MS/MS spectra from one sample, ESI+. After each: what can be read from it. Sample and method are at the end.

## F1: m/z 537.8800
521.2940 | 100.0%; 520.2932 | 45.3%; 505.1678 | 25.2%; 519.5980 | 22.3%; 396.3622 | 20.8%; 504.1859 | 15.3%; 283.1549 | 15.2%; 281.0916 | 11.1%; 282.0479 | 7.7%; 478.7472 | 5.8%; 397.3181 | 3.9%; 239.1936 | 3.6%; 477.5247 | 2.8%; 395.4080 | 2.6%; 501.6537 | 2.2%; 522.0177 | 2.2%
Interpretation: Likely inorganic or metal-containing ion. This scan alone may not settle the call. Confidence 0.78. RT = 1567 s

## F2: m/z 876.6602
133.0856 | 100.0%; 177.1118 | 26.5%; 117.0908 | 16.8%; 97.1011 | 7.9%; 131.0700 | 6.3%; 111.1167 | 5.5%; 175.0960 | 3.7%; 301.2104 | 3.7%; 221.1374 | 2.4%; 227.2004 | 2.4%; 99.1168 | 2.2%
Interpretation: Likely formula C44H90O15 ([M+NH4]+, ion C44H94NO15+). Confidence 0.84. RT = 1569 s.
Chance of each structure for C44H90O15 [M+NH4]+: CCCCCCCCCCCCCCCCOCCOCCOCCOCCOCCOCCOCCOCCOCCOCCOCCOCCOCCOCCO: 48%; other: 52%
Peak assignments: 177.1118 C8H17O4+; 133.0856 C6H13O3+; 131.0700 C6H11O3+; 117.0908 C6H13O2+; 111.1167 C8H15+; 97.1011 C7H13+

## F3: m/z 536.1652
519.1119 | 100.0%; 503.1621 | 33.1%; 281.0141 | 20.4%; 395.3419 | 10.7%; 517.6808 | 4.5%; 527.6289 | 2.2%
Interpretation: Likely siloxane background ion. This scan alone may not settle the call. Confidence 0.93. RT = 1577 s

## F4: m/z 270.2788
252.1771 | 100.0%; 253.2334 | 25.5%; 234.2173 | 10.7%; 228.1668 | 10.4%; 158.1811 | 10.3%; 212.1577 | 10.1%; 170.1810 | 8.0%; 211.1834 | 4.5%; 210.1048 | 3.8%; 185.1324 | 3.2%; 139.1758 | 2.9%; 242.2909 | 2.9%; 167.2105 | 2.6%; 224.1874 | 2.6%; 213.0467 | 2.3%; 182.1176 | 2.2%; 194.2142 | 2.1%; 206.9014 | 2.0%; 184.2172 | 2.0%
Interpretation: Tentative composition C17H36NO+. RT = 1587 s

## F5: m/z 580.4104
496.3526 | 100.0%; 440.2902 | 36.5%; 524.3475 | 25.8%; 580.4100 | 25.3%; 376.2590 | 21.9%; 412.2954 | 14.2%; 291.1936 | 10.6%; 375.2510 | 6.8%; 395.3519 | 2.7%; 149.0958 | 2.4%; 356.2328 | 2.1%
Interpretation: Tentative composition C35H54N3O4+. Confidence 0.61. RT = 1594 s.
Peak assignments: 580.4100 C35H54N3O4+ precursor; 524.3475 C31H46N3O4+; 496.3526 C30H46N3O3+; 440.2902 C26H38N3O3+; 412.2954 C25H38N3O2+; 376.2590 C21H34N3O3+; 291.1936 C16H25N3O2+•

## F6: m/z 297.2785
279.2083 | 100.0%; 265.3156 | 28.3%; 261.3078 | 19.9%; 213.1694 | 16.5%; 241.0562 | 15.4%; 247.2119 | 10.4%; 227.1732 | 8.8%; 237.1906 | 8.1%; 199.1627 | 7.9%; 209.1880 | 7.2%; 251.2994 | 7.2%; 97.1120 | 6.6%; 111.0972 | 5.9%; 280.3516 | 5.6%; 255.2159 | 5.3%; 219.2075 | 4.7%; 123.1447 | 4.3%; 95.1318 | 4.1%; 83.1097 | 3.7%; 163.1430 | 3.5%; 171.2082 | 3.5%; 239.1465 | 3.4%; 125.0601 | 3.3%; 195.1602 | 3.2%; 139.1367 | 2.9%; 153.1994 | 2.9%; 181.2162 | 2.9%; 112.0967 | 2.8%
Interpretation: The ion is C19H37O2+. This scan alone may not settle the call. Some main peaks are unassigned, so the spectrum may be mixed. RT = 1605 s

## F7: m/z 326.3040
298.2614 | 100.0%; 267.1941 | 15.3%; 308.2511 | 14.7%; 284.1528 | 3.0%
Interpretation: Tentative composition C20H40NO2+. Some main peaks are unassigned, so the spectrum may be mixed. RT = 1608 s

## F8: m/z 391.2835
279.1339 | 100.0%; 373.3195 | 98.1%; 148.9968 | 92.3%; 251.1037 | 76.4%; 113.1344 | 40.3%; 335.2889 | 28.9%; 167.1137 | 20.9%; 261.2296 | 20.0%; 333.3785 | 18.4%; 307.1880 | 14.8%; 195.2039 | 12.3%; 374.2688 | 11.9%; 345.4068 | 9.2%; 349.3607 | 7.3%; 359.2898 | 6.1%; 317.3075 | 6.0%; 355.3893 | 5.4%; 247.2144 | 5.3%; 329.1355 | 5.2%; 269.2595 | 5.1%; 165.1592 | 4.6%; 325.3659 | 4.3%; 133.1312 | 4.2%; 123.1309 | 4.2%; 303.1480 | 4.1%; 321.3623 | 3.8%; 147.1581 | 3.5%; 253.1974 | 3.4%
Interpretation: The ion is C24H39O4+. This scan alone may not settle the call. Some main peaks are unassigned, so the spectrum may be mixed. RT = 1609 s

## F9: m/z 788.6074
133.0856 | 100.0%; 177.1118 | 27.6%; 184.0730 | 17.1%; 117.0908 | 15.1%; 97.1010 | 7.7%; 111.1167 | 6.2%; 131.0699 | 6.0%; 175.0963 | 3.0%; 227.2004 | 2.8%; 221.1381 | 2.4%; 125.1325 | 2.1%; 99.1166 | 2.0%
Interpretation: [M+NH4]+ of C40H82O13; a weak lead is CCCCCCCCCCCCCCCCOCCOCCOCCOCCOCCOCCOCCOCCOCCOCCOCCOCCO or something close to it. Confidence 0.57. RT = 1611 s.
Chance of each structure for C40H82O13 [M+NH4]+: CCCCCCCCCCCCCCCCOCCOCCOCCOCCOCCOCCOCCOCCOCCOCCOCCOCCO: 57%; CCCCCCCCC(CCCCCC)COCCOCCOCCOCCOCCOCCOCCOCCOCCOCCOCCOCCO: 4%; other: 39%
Peak assignments: 184.0730 C9H12O4+•; 177.1118 C8H17O4+; 133.0856 C6H13O3+; 131.0699 C6H11O3+; 117.0908 C6H13O2+; 111.1167 C8H15+; 97.1010 C7H13+

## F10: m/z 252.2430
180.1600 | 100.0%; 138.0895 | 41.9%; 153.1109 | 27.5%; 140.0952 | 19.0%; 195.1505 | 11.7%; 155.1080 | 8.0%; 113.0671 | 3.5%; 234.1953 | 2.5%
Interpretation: The ion is C15H30N3+. This scan alone may not settle the call. Some main peaks are unassigned, so the spectrum may be mixed. RT = 1614 s

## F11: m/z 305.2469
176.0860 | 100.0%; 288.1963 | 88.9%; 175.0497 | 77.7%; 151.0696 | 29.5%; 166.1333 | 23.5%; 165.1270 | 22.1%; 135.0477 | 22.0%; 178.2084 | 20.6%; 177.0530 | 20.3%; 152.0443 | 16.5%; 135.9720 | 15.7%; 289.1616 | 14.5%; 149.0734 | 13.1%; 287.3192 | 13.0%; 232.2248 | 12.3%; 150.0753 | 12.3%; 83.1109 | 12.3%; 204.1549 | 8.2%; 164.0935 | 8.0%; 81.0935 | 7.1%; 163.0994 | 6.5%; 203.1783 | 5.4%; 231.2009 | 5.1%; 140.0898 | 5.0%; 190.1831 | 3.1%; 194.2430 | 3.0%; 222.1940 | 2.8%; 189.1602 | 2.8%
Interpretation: Tentative composition C20H33O2+. Some main peaks are unassigned, so the spectrum may be mixed. RT = 1619 s

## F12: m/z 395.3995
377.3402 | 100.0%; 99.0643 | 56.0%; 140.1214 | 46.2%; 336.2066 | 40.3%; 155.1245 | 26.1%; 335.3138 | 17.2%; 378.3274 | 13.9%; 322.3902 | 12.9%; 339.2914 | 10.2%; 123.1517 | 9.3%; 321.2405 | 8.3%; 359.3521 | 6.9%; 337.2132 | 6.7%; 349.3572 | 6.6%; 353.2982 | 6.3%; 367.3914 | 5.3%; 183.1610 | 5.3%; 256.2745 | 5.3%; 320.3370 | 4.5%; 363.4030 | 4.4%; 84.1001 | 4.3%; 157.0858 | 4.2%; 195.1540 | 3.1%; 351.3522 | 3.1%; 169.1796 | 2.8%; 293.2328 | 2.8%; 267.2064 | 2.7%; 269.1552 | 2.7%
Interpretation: Tentative composition C25H51N2O+. This scan alone may not settle the call. Some main peaks are unassigned, so the spectrum may be mixed. RT = 1625 s

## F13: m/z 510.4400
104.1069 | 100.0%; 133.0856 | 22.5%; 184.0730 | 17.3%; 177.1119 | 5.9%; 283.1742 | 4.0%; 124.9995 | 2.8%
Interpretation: Small ions: 133.0856 C6H13O3+, 104.1069 C5H14NO+. Often a marker: 133.0856 (polyethylene glycol unit), 104.1069 (choline); isomers are possible. No confident formula. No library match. RT = 1626 s

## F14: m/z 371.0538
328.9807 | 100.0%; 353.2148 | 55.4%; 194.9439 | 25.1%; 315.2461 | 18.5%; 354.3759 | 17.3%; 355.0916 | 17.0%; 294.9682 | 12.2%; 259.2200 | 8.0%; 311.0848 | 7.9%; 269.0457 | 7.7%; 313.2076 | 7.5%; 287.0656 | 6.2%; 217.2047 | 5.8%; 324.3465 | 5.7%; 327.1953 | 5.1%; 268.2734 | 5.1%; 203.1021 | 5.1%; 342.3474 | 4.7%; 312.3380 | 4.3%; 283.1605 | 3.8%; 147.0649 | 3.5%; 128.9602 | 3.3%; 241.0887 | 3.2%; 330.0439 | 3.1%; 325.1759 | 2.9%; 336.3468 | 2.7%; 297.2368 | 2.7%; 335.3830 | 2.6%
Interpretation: Likely metal adduct ion. This scan alone may not settle the call. Confidence 0.76. RT = 1634 s

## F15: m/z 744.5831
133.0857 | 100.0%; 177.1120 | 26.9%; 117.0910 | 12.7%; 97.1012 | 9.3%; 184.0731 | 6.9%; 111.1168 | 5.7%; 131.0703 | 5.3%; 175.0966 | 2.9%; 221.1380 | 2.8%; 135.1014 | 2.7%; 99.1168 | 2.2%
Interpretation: [M+NH4]+ of C38H78O12; a weak lead is CCCCCCCCCCCCCCCCOCCOCCOCCOCCOCCOCCOCCOCCOCCOCCOCCO or something close to it. Likely class: Organooxygen compounds. Confidence 0.62. RT = 1634 s.
Chance of each structure for C38H78O12 [M+NH4]+: CCCCCCCCCCCCCCCCOCCOCCOCCOCCOCCOCCOCCOCCOCCOCCOCCO: 62%; other: 38%
Peak assignments: 177.1120 C8H17O4+; 133.0857 C6H13O3+; 131.0703 C6H11O3+; 117.0910 C6H13O2+; 111.1168 C8H15+; 97.1012 C7H13+

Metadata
Organism or sample type: Homo sapiens
MS platform: LTQ Orbitrap Velos
Sample metadata: time: 0 h; treatment: icMERS-CoV infection; extract: MPLEx chloroform/methanol, organic phase; material: primary human airway epithelial cells; method: lipidomics, positive mode, LTQ Orbitrap Velos, HSS T3 column
Project: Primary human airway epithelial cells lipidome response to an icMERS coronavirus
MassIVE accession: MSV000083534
